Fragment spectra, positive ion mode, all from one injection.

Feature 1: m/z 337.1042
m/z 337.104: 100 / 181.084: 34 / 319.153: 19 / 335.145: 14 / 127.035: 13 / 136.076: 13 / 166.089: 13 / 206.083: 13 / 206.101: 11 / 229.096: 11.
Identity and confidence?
Tentative composition C18H18NaO5+. Another ion of the same compound would help confirm this. RT = 1.6 min

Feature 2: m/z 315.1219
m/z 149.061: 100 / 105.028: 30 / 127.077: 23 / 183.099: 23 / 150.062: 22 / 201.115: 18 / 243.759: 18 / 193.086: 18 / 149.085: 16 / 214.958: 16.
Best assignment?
Tentative composition C18H19O5+. A better scan would help confirm this. Some main peaks are unassigned, so the spectrum may be mixed. RT = 1.6 min

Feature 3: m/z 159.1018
m/z 141.091: 100 (C8H13O2+ (loss of H2O)) / 159.098: 43 / 97.065: 35 (C6H9O+ (loss of C2H6O2)) / 84.047: 26 / 141.939: 22 / 130.126: 19 / 113.092: 19 / 123.079: 18 (C8H11O+ (loss of 2 H2O)) / 142.086: 18 / 140.106: 17.
Which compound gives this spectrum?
C8H15O3+; most likely C8H14O3 as [M+H]+. No structure assigned. RT = 1.6 min.
Ranked candidates for C8H14O3 [M+H]+: 5-butyl-3-hydroxyoxolan-2-one, CCCCC1CC(O)C(=O)O1: 0.06 | 7-keto-n-caprylic acid, CC(=O)CCCCCC(=O)O: 0.05 | 4-(1-hydroxyethyl)-3,4-dimethyloxolan-2-one, CC(O)C1(C)COC(=O)C1C: 0.03 | something else: 0.86

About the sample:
Source: Homo sapiens
Acquired on: maXis
Sample: method: reverse phase C18, positive ESI, Maxis Impact II; clinical group: healthy; material: skin swab, armpit; time: Week 12
Title: Lululemon clothes study
Repository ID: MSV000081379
